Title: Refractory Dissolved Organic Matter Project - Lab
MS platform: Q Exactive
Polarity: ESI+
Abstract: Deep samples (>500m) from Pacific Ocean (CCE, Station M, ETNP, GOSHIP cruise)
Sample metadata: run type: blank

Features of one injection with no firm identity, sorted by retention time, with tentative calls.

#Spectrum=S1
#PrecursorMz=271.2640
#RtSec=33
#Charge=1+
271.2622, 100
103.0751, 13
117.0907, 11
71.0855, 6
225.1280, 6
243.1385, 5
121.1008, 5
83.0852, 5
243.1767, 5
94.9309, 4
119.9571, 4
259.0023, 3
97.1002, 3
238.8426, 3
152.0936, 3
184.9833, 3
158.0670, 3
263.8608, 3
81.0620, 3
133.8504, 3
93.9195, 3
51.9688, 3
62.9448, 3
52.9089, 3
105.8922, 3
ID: The ion is C17H35O2+. A better scan would help confirm this.

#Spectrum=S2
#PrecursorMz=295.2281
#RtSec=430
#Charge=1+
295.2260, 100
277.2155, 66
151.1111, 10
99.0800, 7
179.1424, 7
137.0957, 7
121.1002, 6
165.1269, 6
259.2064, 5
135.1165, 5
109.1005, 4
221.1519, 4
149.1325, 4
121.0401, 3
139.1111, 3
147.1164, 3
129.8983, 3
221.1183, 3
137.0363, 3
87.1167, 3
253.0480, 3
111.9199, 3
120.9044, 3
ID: Small ions: 165.1269 C11H17O+, 151.1111 C10H15O+, 149.1325 C11H17+, 147.1164 C11H15+, 139.1111 C9H15O+, 137.0957 C9H13O+, 135.1165 C10H15+, 99.0800 C6H11O+. Formula: undetermined. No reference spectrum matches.

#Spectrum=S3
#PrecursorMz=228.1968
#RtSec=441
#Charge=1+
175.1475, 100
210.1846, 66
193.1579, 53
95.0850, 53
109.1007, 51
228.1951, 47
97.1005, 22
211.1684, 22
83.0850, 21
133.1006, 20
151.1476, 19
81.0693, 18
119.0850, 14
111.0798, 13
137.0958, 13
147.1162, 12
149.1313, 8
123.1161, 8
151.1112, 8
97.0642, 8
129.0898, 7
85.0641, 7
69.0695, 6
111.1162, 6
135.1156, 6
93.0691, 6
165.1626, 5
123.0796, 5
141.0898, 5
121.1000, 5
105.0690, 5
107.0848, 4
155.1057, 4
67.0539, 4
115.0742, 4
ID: Small ions: 151.1476 C11H19+, 123.1161 C9H15+, 111.1162 C8H15+, 111.0798 C7H11O+, 109.1007 C8H13+, 97.1005 C7H13+, 97.0642 C6H9O+, 95.0850 C7H11+, 85.0641 C5H9O+, 83.0850 C6H11+, 81.0693 C6H9+, 69.0695 C5H9+. Formula: undetermined. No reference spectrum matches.
